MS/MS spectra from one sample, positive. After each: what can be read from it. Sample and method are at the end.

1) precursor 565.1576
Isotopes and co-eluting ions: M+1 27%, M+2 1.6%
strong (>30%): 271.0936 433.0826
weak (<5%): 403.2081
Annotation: Best ion formula, uncertain: C26H29O14+. This scan alone may not settle the call. Some main peaks are unassigned, so the spectrum may be mixed. Retention 46.8 min. Energy setting: 35.

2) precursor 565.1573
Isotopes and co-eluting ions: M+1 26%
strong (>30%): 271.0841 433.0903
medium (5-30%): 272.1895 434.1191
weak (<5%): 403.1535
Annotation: Best ion formula, uncertain: C26H29O14+. This scan alone may not settle the call. Some main peaks are unassigned, so the spectrum may be mixed. Retention 47.0 min. Energy setting: 35.

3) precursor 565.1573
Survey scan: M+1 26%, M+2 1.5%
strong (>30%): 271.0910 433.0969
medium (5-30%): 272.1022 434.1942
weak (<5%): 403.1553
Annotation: Best ion formula, uncertain: C26H29O14+. This scan alone may not settle the call. Some main peaks are unassigned, so the spectrum may be mixed. Retention 47.0 min. Energy setting: 35.

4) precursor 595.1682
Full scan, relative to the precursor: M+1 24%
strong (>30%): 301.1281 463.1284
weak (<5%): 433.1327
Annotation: Ion formula C27H31O15+; adduct and structure open. This scan alone may not settle the call. Retention 47.0 min. Energy setting: 35.

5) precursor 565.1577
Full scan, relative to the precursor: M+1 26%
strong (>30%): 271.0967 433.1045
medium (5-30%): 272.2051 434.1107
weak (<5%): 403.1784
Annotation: Best ion formula, uncertain: C26H29O14+. This scan alone may not settle the call. Retention 47.0 min. Energy setting: 35.
Candidates, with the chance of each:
- Apiin, O=c1cc(-c2ccc(O)cc2)oc2cc(OC3OC(CO)C(O)C(O)C3OC3OCC(O)(CO)C3O)cc(O)c12 as [M+H]+, p=0.21
- Pelargonidin 3-lathyroside, OCC1OC(Oc2cc3c(O)cc(O)cc3[o+]c2-c2ccc(O)cc2)C(OC2OCC(O)C(O)C2O)C(O)C1O as [M]+, p=0.04
- not listed, p=0.75

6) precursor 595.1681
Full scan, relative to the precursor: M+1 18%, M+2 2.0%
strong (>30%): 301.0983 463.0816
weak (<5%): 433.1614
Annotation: Best ion formula, uncertain: C27H31O15+. This scan alone may not settle the call. Retention 47.1 min. Energy setting: 35.

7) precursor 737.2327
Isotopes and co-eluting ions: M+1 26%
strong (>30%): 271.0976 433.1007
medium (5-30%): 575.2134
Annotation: Tentative formulas, best first: C31H47O16P2+ 0.52; C36H43NaO13P+ 0.11. Top candidate: [M+H]+ of C31H46O16P2. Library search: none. Retention 47.2 min. Energy setting: 35.

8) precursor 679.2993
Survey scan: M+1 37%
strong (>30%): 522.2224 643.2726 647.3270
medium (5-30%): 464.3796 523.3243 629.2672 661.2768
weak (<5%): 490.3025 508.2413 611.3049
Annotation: No confident formula. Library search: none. Retention 47.2 min. Energy setting: 35.

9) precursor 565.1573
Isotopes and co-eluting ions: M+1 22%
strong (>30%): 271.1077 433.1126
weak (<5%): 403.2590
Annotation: Best ion formula, uncertain: C26H29O14+. This scan alone may not settle the call. Some main peaks are unassigned, so the spectrum may be mixed. Retention 47.2 min. Energy setting: 35.

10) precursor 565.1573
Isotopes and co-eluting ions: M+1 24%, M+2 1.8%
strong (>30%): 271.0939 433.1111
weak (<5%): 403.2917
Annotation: Best ion formula, uncertain: C26H29O14+. This scan alone may not settle the call. Retention 47.2 min. Energy setting: 35.

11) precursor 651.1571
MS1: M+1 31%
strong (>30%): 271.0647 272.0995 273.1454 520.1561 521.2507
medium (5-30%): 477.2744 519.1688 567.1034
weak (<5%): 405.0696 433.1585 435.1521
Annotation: Best ion formula, uncertain: C29H31O17+. This scan alone may not settle the call. Some main peaks are unassigned, so the spectrum may be mixed. Retention 47.3 min. Energy setting: 35.

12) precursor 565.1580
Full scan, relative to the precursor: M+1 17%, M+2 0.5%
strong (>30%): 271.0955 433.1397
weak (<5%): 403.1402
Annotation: Best ion formula, uncertain: C26H29O14+. This scan alone may not settle the call. Retention 47.3 min. Energy setting: 35.

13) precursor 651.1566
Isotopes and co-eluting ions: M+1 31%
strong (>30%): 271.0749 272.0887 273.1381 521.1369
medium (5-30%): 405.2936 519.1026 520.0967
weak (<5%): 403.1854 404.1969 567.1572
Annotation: Best ion formula, uncertain: C29H31O17+. This scan alone may not settle the call. Retention 47.3 min. Energy setting: 35.

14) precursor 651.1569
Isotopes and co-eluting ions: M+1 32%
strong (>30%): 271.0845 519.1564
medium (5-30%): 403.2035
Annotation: Best ion formula, uncertain: C29H31O17+. This scan alone may not settle the call. Some main peaks are unassigned, so the spectrum may be mixed. Retention 47.3 min. Energy setting: 35.

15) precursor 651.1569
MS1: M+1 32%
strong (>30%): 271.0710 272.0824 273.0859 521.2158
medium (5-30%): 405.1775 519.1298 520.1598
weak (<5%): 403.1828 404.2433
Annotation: Best ion formula, uncertain: C29H31O17+. This scan alone may not settle the call. Some main peaks are unassigned, so the spectrum may be mixed. Retention 47.3 min. Energy setting: 35.

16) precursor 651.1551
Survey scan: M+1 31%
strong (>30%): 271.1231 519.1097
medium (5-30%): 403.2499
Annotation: Best ion formula, uncertain: C29H31O17+. This scan alone may not settle the call. Retention 47.4 min. Energy setting: 35.

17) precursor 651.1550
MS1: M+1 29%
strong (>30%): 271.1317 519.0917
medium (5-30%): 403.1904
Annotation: Best ion formula, uncertain: C29H31O17+. This scan alone may not settle the call. Retention 47.4 min. Energy setting: 35.

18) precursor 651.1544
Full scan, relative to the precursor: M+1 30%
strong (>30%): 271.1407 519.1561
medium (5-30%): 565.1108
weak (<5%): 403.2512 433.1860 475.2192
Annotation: Best ion formula, uncertain: C29H31O17+. This scan alone may not settle the call. Retention 47.5 min. Energy setting: 35.

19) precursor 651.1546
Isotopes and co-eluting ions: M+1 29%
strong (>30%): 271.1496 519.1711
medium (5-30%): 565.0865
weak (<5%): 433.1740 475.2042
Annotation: Best ion formula, uncertain: C29H31O17+. This scan alone may not settle the call. Retention 47.5 min. Energy setting: 35.

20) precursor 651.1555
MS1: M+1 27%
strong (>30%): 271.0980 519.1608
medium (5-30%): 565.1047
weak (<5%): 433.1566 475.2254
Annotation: Best ion formula, uncertain: C29H31O17+. This scan alone may not settle the call. Retention 47.5 min. Energy setting: 35.

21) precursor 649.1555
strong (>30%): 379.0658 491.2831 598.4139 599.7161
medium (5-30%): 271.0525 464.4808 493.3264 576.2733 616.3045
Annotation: Best ion formula, uncertain: C29H35Cl2N6O3S2+. This scan alone may not settle the call. Some main peaks are unassigned, so the spectrum may be mixed. The spectrum may be mixed. Retention 47.6 min. Energy setting: 35.

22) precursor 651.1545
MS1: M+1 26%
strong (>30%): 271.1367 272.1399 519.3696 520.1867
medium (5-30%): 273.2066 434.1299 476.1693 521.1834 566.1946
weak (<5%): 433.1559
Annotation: Best ion formula, uncertain: C29H31O17+. This scan alone may not settle the call. Retention 47.7 min. Energy setting: 35.

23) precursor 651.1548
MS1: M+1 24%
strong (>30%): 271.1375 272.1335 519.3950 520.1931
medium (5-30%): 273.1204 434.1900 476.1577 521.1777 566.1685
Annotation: Best ion formula, uncertain: C29H31O17+. This scan alone may not settle the call. Some main peaks are unassigned, so the spectrum may be mixed. Retention 47.7 min. Energy setting: 35.

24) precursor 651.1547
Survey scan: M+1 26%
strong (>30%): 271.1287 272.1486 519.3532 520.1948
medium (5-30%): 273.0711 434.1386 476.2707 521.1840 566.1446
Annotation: Best ion formula, uncertain: C29H31O17+. This scan alone may not settle the call. Some main peaks are unassigned, so the spectrum may be mixed. Retention 47.8 min. Energy setting: 35.

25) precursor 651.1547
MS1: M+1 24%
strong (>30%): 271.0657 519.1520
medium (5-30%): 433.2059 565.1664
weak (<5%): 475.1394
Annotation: Best ion formula, uncertain: C29H31O17+. This scan alone may not settle the call. Retention 47.8 min. Energy setting: 35.
Candidates, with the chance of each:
- Apigenin 7-O-(6''-malonyl-apiosyl-glucoside), O=C(O)CC(=O)OCC1OC(OCC2OC(Oc3cc(O)c4c(=O)cc(-c5ccc(O)cc5)oc4c3)C(O)C(O)C2O)C(O)C1O as [M+H]+, p=0.13
- O=C(O)CC(=O)OCC1OC(Oc2cc3c(O)cc(O)cc3[o+]c2-c2ccc(O)cc2)C(OC2OCC(O)C(O)C2O)C(O)C1O as [M]+, p=0.05
- Malonylapiin, O=C(O)CC(=O)OCC1OC(Oc2cc(O)c3c(=O)cc(-c4ccc(O)cc4)oc3c2)C(OC2OCC(O)(CO)C2O)C(O)C1O as [M+H]+, p=0.05
- not listed, p=0.77

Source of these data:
Listed for the study as a whole: Petroselinum crispum, blank sample
MS platform: LTQ-FT (Thermo Fisher Scientific)
Sample metadata: cultivar: Paramount; tissue: shoot; organism: Petroselinum crispum; treatment: cultivation shelf grown
Dataset: LC-MS analysis of parsley
Repository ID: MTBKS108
